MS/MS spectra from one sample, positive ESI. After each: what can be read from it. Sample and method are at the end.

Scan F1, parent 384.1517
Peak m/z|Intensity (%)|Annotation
59.050|5|C3H7O+
73.029|12|C3H5O2+
85.029|17|C4H5O2+
97.029|57|C5H5O2+
115.039|22|C5H7O3+
127.039|5|C6H7O3+
140.068|24|
157.050|100|C7H9O4+
158.053|5|
181.083|40|
217.071|28|C9H13O6+
225.110|96|
226.113|18|
227.126|17|
What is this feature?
C14H26NO11+; most likely C14H22O11 as [M+NH4]+. No structure assigned. Confidence 0.90. It comes off at 64 s.

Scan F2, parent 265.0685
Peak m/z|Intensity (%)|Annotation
59.050|12|C3H7O+
83.050|6|C5H7O+
93.070|7|C7H9+
97.065|14|C6H9O+
109.065|7|C7H9O+
115.076|13|C6H11O2+
122.072|13|
123.044|5|C7H7O2+
137.060|21|C8H9O2+
141.091|11|C8H13O2+
173.060|7|C11H9O2+
219.066|6|
231.124|11|
265.069|100|C11H14NaO6+ precursor
Annotation?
Best ion formula, uncertain: C11H14NaO6+. Confidence 0.59. It comes off at 65 s.
Candidates for C11H14O6 [M+Na]+, with the chance of each: 0.10 diethyl 4-hydroxy-5-oxocyclopent-3-ene-1,3-dicarboxylate, CCOC(=O)C1=C(O)C(=O)C(C(=O)OCC)C1 | 0.06 diethyl 4,5-dioxocyclopentane-1,3-dicarboxylate, CCOC(=O)C1CC(C(=O)OCC)C(=O)C1=O | 0.04 diethyl 2,4-dioxocyclopentane-1,3-dicarboxylate, CCOC(=O)C1CC(=O)C(C(=O)OCC)C1=O | 0.80 none of these

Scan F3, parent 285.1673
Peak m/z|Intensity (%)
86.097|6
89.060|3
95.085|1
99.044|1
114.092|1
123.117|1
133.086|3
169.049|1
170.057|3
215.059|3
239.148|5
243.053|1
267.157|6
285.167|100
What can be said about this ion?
Mass differences fit H2O to 267.157. By mass alone: 123.117 C9H15+, 114.092 C6H12NO+, 95.085 C7H11+, 89.060 C4H9O2+, 86.097 C5H12N+. Possible markers: 89.060 (polyethylene glycol unit), 86.097 (leucine or isoleucine immonium). No confident formula. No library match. It comes off at 65 s.

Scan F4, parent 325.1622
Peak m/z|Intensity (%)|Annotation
53.031|2|
59.050|10|C3H7O+
85.028|2|C4H5O2+
85.065|3|C5H9O+
87.044|4|C4H7O2+
97.065|3|C6H9O+
115.076|2|C6H11O2+
181.085|2|
307.153|3|C15H24NaO5+
325.162|100|C15H26NaO6+ precursor
Which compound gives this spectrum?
C15H26NaO6+; most likely C15H26O6 as [M+Na]+. No structure assigned. Confidence 0.90. It comes off at 65 s.

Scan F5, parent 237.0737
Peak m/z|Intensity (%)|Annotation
55.935|8|
59.050|27|C3H7O+
87.044|76|C4H7O2+
95.049|9|C6H7O+
97.065|15|C6H9O+
99.044|9|C5H7O2+
109.065|10|C7H9O+
137.060|41|C8H9O2+
155.107|25|
183.066|21|C9H11O4+
201.076|43|C9H13O5+
201.924|8|
213.923|31|
237.073|100|C10H14NaO5+ precursor
What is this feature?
C10H14NaO5+; most likely C10H14O5 as [M+Na]+. No structure assigned. A better scan would help confirm this. Confidence 0.74. It comes off at 66 s.

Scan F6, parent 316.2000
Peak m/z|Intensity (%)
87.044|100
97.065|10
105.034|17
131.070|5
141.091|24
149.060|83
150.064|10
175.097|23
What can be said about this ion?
By mass alone: 97.065 C6H9O+, 87.044 C4H7O2+. No confident formula. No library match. It comes off at 66 s.

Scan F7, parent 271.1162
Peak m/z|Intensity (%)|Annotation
84.960|10|
87.044|100|C4H7O2+
99.044|9|C5H7O2+
114.091|97|
125.060|9|C7H9O2+
131.070|10|C6H11O3+
165.089|17|C8H14NaO2+
167.071|51|C9H11O3+
192.911|9|
219.123|19|C10H19O5+
220.907|4|
231.033|4|
243.054|11|
271.115|61|C11H20NaO6+ precursor
Which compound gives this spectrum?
Best ion formula, uncertain: C11H20NaO6+. Another ion of the same compound would help confirm this. Confidence 0.70. It comes off at 66 s.

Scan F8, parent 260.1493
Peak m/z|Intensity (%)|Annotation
83.049|32|C5H7O+
95.049|45|C6H7O+
95.086|36|C7H11+
97.065|28|C6H9O+
109.065|30|C7H9O+
123.081|87|C8H11O+
141.091|34|C8H13O2+
165.091|44|C10H13O2+
171.033|29|
197.048|44|
215.059|100|
225.113|30|C12H17O4+
233.070|43|
243.055|51|
What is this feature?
C12H22NO5+; most likely C12H18O5 as [M+NH4]+. No structure assigned. Confidence 0.81. It comes off at 67 s.

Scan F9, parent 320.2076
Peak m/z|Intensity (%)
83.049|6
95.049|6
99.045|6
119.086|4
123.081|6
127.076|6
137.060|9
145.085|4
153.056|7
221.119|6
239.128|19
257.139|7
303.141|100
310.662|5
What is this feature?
Ion formula C15H30NO6+; adduct and structure open. Another ion of the same compound would help confirm this. Some main peaks are unassigned, so the spectrum may be mixed. It comes off at 67 s.

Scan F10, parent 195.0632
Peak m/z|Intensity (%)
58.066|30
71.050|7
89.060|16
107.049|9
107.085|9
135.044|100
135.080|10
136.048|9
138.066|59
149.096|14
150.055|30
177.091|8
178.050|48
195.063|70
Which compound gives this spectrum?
Best ion formula, uncertain: C8H12NaO4+. A better scan would help confirm this. It comes off at 68 s.

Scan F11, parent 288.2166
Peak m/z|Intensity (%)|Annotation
83.049|18|C5H7O+
88.076|14|C4H10NO+
90.977|39|
97.065|18|C6H9O+
99.045|13|C5H7O2+
123.044|15|C7H7O2+
127.076|18|C7H11O2+
135.044|13|C8H7O2+
149.096|12|C10H13O+
155.071|12|C8H11O3+
189.128|100|C13H17O+
213.075|13|
220.935|14|
253.108|13|
Best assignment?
Best ion formula, uncertain: C15H30NO4+. A better scan would help confirm this. Confidence 0.71. It comes off at 68 s.

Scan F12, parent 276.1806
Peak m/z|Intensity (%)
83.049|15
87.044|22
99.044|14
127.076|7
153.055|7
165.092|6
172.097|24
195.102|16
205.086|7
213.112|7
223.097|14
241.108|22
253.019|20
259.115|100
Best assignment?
Best ion formula, uncertain: C13H26NO5+. A better scan would help confirm this. It comes off at 68 s.

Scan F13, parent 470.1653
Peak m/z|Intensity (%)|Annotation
101.060|6|C5H9O2+
112.074|4|
123.044|51|C7H7O2+
139.039|100|C7H7O3+
140.043|5|
140.068|28|
147.045|6|C9H7O2+
165.055|21|C9H9O3+
181.049|4|C9H9O4+
223.247|4|
291.086|68|C15H15O6+
292.088|7|
Identity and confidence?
[M+NH4]+ of C21H24O11; a weak lead is Catechin 7-O-glucopyranoside, OCC1OC(Oc2cc(O)c3c(c2)OC(c2ccc(O)c(O)c2)C(O)C3)C(O)C(O)C1O or something close to it. Class: Flavonoids. Confidence 0.53. It comes off at 69 s.
Candidates for C21H24O11 [M+NH4]+, with the chance of each: 0.38 Catechin 7-O-glucopyranoside, OCC1OC(Oc2cc(O)c3c(c2)OC(c2ccc(O)c(O)c2)C(O)C3)C(O)C(O)C1O | 0.11 Catechin 3-O-glucose, OCC1OC(OC2Cc3c(O)cc(O)cc3OC2c2ccc(O)c(O)c2)C(O)C(O)C1O | 0.10 Catechin-5-O-glucoside, OCC1OC(Oc2cc(O)cc3c2CC(O)C(c2ccc(O)c(O)c2)O3)C(O)C(O)C1O | 0.04 Catechin 3'-glucoside, OCC1OC(Oc2cc(C3Oc4cc(O)cc(O)c4CC3O)ccc2O)C(O)C(O)C1O | 0.04 Catechin 4'-O-glucopyranoside, OCC1OC(Oc2ccc(C3Oc4cc(O)cc(O)c4CC3O)cc2O)C(O)C(O)C1O | 0.33 none of these

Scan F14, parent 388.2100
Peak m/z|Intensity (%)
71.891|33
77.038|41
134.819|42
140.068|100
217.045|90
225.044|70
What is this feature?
Best ion formula, uncertain: C22H30NO5+. A better scan would help confirm this. Some main peaks are unassigned, so the spectrum may be mixed. It comes off at 69 s.

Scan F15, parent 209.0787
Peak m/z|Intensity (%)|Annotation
59.050|14|C3H7O+
81.070|18|C6H9+
99.044|11|C5H7O2+
109.065|26|C7H9O+
123.081|13|C8H11O+
127.076|23|C7H11O2+
135.081|10|C9H11O+
145.086|23|C7H13O3+
149.060|16|C9H9O2+
149.096|12|
151.076|24|C9H11O2+
155.107|14|
173.081|11|C8H13O4+
209.079|100|C9H14NaO4+ precursor
Annotation?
C9H14NaO4+; most likely C9H14O4 as [M+Na]+. No structure assigned. Another ion of the same compound would help confirm this. Confidence 0.70. It comes off at 69 s.

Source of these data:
Source: Homo sapiens
Instrument: Q Exactive
Study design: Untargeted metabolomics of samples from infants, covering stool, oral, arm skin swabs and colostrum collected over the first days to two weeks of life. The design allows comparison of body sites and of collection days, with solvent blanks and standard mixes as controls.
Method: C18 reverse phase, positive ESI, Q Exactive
Material: arm skin swab
Extract: ethanol-water (9:1)
Time: day 2
Keywords: SEED, untargeted metabolomics, fecal
